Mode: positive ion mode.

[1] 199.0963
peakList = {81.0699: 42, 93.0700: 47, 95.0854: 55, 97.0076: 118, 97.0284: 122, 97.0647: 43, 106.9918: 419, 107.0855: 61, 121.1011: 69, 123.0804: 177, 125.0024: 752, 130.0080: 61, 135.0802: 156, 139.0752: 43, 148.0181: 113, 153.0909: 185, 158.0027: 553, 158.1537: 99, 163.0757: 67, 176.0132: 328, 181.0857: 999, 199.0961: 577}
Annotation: Neutral losses: H2O to 181.0857, CH2O2 to 153.0909, CH2O2 + H2O to 135.0802. Ion formula C10H15O4+; adduct and structure open. Some main peaks are unassigned, so the spectrum may be mixed. tR 5.4 min.

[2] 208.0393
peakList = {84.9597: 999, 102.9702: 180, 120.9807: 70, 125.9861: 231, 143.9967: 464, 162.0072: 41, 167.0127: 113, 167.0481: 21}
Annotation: Likely calcium adduct ion: CaC7H10N3O2+. Confidence 0.80. tR 5.4 min.

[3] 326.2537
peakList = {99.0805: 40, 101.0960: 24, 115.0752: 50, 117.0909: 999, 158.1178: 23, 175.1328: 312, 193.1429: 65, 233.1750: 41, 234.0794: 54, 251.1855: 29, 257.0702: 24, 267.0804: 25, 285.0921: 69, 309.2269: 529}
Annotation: Neutral losses: NH3 to 309.2269. Assigned ions: 309.2269 C15H33O6+, 175.1328 C9H19O3+, 117.0909 C6H13O2+. [M+NH4]+ of C15H32O6; a weak lead is PPG (5), CC(O)COC(C)COC(C)COC(C)COC(C)CO or something close to it. Likely class: Organooxygen compounds. Confidence 0.57. tR 5.4 min.
Chance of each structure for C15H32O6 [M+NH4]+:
  PPG (5), CC(O)COC(C)COC(C)COC(C)COC(C)CO: 0.33
  OCCCOCCCOCCCOCCCOCCCO: 0.22
  CC(O)COCC(C)OCC(C)OCC(C)OCC(C)O (in silico): 0.06
  CC(O)COC(C)COCC(C)OCC(C)OCC(C)O: 0.04
  CC(O)COCC(C)OC(C)COCC(C)OC(C)CO: 0.03
  other: 0.32

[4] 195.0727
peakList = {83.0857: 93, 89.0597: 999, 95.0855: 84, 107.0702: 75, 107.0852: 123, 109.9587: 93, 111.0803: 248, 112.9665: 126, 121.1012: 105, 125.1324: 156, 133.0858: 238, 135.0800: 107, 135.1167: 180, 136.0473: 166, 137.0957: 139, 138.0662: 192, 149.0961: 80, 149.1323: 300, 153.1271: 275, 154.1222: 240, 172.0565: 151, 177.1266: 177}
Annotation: Small ions: 149.0961 C10H13O+, 135.0800 C9H11O+, 121.1012 C9H13+, 89.0597 C4H9O2+. Possible markers: 89.0597 (polyethylene glycol unit). tR 5.6 min.

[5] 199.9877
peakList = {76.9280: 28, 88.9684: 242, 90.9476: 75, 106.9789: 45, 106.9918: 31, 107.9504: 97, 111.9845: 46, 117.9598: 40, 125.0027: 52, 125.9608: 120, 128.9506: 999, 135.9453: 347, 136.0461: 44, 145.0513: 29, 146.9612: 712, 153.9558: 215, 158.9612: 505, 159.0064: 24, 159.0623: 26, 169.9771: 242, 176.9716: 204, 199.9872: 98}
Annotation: Likely inorganic or metal-containing ion. Confidence 0.80. tR 5.6 min.

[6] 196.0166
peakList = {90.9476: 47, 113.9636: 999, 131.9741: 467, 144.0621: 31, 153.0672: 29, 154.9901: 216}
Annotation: Likely inorganic or metal-containing ion. Confidence 0.80. tR 5.6 min.

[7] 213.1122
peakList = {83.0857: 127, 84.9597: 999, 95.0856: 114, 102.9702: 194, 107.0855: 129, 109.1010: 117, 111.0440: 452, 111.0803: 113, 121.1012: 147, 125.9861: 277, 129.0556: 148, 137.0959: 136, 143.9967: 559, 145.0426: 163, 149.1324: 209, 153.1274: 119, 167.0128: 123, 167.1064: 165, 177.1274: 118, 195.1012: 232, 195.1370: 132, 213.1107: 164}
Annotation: Neutral losses: H2O to 195.1012, CH2O2 to 167.1064. C11H17O4+; most likely C11H16O4 as [M+H]+. No structure assigned. tR 5.6 min.

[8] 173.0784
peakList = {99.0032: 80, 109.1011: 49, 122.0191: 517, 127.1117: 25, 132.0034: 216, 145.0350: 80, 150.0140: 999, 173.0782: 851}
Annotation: Best ion formula, uncertain: C6H14NaO4+. This spectrum alone may not be enough to confirm it. Some main peaks are unassigned, so the spectrum may be mixed. tR 5.6 min.

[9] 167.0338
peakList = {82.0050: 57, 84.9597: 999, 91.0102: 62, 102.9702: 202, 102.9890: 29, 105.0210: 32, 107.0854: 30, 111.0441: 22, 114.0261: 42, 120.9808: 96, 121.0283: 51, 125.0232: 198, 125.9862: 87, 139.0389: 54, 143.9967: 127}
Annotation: Likely inorganic or metal-containing ion. Confidence 0.80. tR 5.6 min.

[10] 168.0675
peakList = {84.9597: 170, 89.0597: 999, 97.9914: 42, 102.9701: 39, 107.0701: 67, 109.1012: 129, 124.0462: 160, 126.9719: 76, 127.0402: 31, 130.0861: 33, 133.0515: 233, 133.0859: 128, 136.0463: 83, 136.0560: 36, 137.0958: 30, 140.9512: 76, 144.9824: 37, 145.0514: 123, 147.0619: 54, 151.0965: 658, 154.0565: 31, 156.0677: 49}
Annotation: Small ions: 107.0701 C4H11O3+, 89.0597 C4H9O2+. Possible markers: 89.0597 (polyethylene glycol unit). tR 5.9 min.

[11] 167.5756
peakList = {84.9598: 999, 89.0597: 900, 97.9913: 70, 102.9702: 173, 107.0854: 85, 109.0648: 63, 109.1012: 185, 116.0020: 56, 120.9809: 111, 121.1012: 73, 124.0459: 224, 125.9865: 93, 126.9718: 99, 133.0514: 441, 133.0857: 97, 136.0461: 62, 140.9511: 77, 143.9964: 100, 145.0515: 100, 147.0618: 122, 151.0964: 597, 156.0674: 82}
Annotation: Unknown. tR 5.9 min.

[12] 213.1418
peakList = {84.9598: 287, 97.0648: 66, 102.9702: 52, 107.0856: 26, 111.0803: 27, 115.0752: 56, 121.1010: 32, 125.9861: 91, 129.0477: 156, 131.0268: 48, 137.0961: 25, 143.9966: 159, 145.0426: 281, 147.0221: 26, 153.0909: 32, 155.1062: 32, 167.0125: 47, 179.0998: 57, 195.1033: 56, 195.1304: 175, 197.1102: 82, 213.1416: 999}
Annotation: Neutral losses: H2O to 195.1304. Small ions: 121.1010 C9H13+, 107.0856 C8H11+. tR 5.9 min.

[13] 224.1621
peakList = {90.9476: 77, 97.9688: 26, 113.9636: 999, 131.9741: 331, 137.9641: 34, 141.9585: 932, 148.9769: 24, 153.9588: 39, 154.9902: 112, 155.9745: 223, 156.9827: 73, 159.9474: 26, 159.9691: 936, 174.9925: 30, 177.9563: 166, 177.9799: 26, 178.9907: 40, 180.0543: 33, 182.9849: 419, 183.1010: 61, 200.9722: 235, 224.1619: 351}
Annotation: Ion formula C11H23NNaO2+; adduct and structure open. Another ion of the same compound would help confirm this. Some main peaks are unassigned, so the spectrum may be mixed. tR 5.9 min.

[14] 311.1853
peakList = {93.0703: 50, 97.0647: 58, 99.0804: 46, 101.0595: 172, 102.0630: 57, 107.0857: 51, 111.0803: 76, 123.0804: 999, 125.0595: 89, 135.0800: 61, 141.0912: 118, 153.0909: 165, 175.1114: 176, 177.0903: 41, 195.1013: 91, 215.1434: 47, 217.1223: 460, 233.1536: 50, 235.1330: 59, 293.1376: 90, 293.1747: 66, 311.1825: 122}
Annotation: Best ion formula, uncertain: C17H27O5+. This spectrum alone may not be enough to confirm it. Confidence 0.68. tR 6.1 min.

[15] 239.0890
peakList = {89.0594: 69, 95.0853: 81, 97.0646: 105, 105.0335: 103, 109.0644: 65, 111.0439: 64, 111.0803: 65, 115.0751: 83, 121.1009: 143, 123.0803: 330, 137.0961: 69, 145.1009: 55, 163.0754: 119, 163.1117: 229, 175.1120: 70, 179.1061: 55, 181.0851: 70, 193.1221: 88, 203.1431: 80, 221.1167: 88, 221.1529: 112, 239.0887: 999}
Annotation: Best ion formula, uncertain: C10H16NaO5+. This spectrum alone may not be enough to confirm it. Confidence 0.70. tR 6.1 min.

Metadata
MS platform: Q Exactive
Run details: run type: blank
Dataset: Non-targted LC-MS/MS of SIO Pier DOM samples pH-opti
